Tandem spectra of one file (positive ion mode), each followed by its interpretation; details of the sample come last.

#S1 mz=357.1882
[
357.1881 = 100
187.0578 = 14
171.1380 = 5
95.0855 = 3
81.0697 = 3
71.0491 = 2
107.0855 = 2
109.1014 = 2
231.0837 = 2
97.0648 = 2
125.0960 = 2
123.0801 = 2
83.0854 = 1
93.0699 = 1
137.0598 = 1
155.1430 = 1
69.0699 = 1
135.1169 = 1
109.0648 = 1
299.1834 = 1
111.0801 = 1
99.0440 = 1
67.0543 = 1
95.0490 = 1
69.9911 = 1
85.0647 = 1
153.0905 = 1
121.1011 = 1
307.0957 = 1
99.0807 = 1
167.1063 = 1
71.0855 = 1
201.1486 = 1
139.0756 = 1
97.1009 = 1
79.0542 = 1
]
Ion C16H30NaO7+, likely [M+Na]+ of C16H30O7; structure open. Another ion of the same compound would help confirm this. tR 315 s.
Peak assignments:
  357.1881: precursor
  299.1834: C14H28NaO5+ loss of C2H2O2
  231.0837: C8H16NaO6+
  201.1486: C11H21O3+
  187.0578: C6H12NaO5+
  171.1380: C10H19O2+
  167.1063: C10H15O2+
  155.1430: C10H19O+
  153.0905: C9H13O2+
  139.0756: C8H11O2+
  137.0598: C8H9O2+
  135.1169: C10H15+
  125.0960: C8H13O+
  123.0801: C8H11O+
  121.1011: C9H13+
  111.0801: C7H11O+
  109.1014: C8H13+
  109.0648: C7H9O+
  107.0855: C8H11+
  99.0807: C6H11O+
  99.0440: C5H7O2+
  97.1009: C7H13+
  97.0648: C6H9O+
  95.0855: C7H11+
  95.0490: C6H7O+
  93.0699: C7H9+
  85.0647: C5H9O+
  83.0854: C6H11+
  81.0697: C6H9+
  79.0542: C6H7+
  71.0855: C5H11+
  71.0491: C4H7O+
  69.0699: C5H9+
  67.0543: C5H7+

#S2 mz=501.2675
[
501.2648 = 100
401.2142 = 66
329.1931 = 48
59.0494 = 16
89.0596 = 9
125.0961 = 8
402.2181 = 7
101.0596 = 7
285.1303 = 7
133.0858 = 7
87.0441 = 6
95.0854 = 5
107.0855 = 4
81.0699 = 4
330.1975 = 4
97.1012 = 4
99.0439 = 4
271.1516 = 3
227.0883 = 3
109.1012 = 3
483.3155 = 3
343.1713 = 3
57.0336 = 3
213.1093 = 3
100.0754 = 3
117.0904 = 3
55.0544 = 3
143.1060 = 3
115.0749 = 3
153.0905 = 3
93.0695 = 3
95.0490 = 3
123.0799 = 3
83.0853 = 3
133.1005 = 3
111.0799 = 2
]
Small ions: 133.0858 C6H13O3+, 125.0961 C8H13O+, 107.0855 C8H11+, 101.0596 C5H9O2+, 99.0439 C5H7O2+, 97.1012 C7H13+, 95.0854 C7H11+, 89.0596 C4H9O2+, 87.0441 C4H7O2+, 81.0699 C6H9+, 59.0494 C3H7O+. Formula candidates: C23H42NaO10+ (88% of fragment height). tR 327 s.

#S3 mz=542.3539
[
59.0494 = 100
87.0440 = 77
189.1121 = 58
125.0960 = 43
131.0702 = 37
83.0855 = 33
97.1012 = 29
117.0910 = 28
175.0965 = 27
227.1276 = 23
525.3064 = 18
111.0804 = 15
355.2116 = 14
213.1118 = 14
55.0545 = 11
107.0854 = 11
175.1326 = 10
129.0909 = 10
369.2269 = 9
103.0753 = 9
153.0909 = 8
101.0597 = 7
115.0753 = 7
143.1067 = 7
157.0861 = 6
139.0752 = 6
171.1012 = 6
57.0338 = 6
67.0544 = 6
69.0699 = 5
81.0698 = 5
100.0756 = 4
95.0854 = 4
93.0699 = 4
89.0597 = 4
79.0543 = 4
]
Small ions: 171.1012 C9H15O3+, 157.0861 C8H13O3+, 143.1067 C8H15O2+, 131.0702 C6H11O3+, 129.0909 C7H13O2+, 125.0960 C8H13O+, 117.0910 C6H13O2+, 115.0753 C6H11O2+, 111.0804 C7H11O+, 107.0854 C8H11+, 103.0753 C5H11O2+, 101.0597 C5H9O2+, 97.1012 C7H13+, 87.0440 C4H7O2+, 83.0855 C6H11+, 67.0544 C5H7+, 59.0494 C3H7O+, 57.0338 C3H5O+, 55.0545 C4H7+. Formula candidates: C25H52NO11+ (89% of fragment height). tR 329 s.

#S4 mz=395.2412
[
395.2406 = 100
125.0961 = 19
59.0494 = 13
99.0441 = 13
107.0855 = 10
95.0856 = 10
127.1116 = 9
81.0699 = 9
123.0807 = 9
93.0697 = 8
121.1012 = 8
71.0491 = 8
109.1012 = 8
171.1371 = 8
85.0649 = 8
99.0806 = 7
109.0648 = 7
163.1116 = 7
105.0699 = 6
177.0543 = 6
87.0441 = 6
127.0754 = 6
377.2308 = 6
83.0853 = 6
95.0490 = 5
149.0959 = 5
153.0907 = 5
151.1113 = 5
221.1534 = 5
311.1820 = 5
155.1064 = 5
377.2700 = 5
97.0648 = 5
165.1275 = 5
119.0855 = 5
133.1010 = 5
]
Best ion formula, uncertain: C22H35O6+. tR 329 s.
Ranked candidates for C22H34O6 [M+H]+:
  CC1(C)OC2(CCC(C)(C3CCC(C4(C)CCC(=O)O4)O3)O2)C2(C)CCC1O2: 0.11
  something else: 0.89
Peak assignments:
  395.2406: precursor
  377.2308: C22H33O5+ loss of H2O
  221.1534: C14H21O2+
  177.0543: C10H9O3+
  171.1371: C10H19O2+
  165.1275: C11H17O+
  163.1116: C11H15O+
  155.1064: C9H15O2+
  153.0907: C9H13O2+
  151.1113: C10H15O+
  149.0959: C10H13O+
  133.1010: C10H13+
  127.1116: C8H15O+
  127.0754: C7H11O2+
  125.0961: C8H13O+
  123.0807: C8H11O+
  121.1012: C9H13+
  119.0855: C9H11+
  109.1012: C8H13+
  109.0648: C7H9O+
  107.0855: C8H11+
  105.0699: C8H9+
  99.0806: C6H11O+
  99.0441: C5H7O2+
  97.0648: C6H9O+
  95.0856: C7H11+
  95.0490: C6H7O+
  93.0697: C7H9+
  87.0441: C4H7O2+
  85.0649: C5H9O+
  83.0853: C6H11+
  81.0699: C6H9+
  71.0491: C4H7O+
  59.0494: C3H7O+

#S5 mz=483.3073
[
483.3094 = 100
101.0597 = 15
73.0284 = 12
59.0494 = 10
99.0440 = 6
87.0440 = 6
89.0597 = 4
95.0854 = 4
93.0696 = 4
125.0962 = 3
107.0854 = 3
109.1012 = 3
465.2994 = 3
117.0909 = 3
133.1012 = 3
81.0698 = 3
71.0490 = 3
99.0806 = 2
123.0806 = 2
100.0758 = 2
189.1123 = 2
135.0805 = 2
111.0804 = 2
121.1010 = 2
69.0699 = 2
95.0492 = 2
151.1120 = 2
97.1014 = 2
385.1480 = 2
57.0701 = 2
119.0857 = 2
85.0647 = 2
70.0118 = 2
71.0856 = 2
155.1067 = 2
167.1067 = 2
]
Small ions: 167.1067 C10H15O2+, 155.1067 C9H15O2+, 151.1120 C10H15O+, 135.0805 C9H11O+, 133.1012 C10H13+, 125.0962 C8H13O+, 123.0806 C8H11O+, 121.1010 C9H13+, 119.0857 C9H11+, 117.0909 C6H13O2+, 111.0804 C7H11O+, 109.1012 C8H13+, 107.0854 C8H11+, 101.0597 C5H9O2+, 100.0758 C5H10NO+, 99.0806 C6H11O+, 99.0440 C5H7O2+, 97.1014 C7H13+, 95.0854 C7H11+, 95.0492 C6H7O+, 93.0696 C7H9+, 89.0597 C4H9O2+, 87.0440 C4H7O2+, 85.0647 C5H9O+, 81.0698 C6H9+, 73.0284 C3H5O2+, 71.0856 C5H11+, 71.0490 C4H7O+, 69.0699 C5H9+, 59.0494 C3H7O+, 57.0701 C4H9+. Possible markers: 89.0597 (polyethylene glycol unit). Formula candidates: C25H43N2O7+ (96% of fragment height). tR 337 s.

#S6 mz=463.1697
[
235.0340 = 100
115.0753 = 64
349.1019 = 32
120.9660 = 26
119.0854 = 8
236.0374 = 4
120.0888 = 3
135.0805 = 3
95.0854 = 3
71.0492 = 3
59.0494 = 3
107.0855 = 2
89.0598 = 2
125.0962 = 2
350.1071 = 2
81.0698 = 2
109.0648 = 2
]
Best ion formula, uncertain: C18H33NaO10P+. tR 343 s.
Peak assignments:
  349.1019: C12H23NaO8P+
  235.0340: C6H13NaO6P+
  119.0854: C9H11+
  115.0753: C6H11O2+

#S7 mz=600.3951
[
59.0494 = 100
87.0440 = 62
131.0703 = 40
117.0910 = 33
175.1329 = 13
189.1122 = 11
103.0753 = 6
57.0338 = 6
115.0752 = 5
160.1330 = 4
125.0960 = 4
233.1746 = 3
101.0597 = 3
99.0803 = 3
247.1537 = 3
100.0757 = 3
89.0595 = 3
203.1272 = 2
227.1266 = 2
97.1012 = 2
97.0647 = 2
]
Formula candidates: C28H58NO12+ (98% of fragment height). If right, neutral C28H54O12, [M+NH4]+. Under C28H58NO12+: fragments: 189.1122 C9H17O4+, 175.1329 C9H19O3+, 160.1330 C8H18NO2+, 131.0703 C6H11O3+, 117.0910 C6H13O2+, 115.0752 C6H11O2+, 103.0753 C5H11O2+, 87.0440 C4H7O2+, 59.0494 C3H7O+, 57.0338 C3H5O+. tR 350 s.

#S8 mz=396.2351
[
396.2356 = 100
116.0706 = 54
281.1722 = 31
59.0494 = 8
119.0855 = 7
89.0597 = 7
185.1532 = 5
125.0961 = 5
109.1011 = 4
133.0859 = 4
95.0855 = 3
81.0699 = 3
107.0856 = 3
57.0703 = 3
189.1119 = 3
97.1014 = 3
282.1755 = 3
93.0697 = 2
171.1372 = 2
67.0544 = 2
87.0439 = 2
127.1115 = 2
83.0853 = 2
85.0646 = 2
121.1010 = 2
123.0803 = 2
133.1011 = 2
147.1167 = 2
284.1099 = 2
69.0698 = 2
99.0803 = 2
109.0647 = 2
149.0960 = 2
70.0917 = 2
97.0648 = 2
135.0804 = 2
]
Small ions: 133.0859 C6H13O3+, 125.0961 C8H13O+, 119.0855 C9H11+, 116.0706 C5H10NO2+, 109.1011 C8H13+, 107.0856 C8H11+, 97.1014 C7H13+, 95.0855 C7H11+, 89.0597 C4H9O2+, 81.0699 C6H9+, 59.0494 C3H7O+, 57.0703 C4H9+. Formula candidates: C19H35NNaO6+ (93% of fragment height). tR 351 s.

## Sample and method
Source given for the study: built environment
Acquired on: Q Exactive
Preparation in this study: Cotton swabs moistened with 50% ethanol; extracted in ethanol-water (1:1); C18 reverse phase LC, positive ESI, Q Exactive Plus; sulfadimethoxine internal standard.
Extract: 50% ethanol
Surface location: 2nd floor west lounge
Material: whiteboard surface swab
Method: C18 positive ESI Q Exactive Plus
Setting: research building
Study: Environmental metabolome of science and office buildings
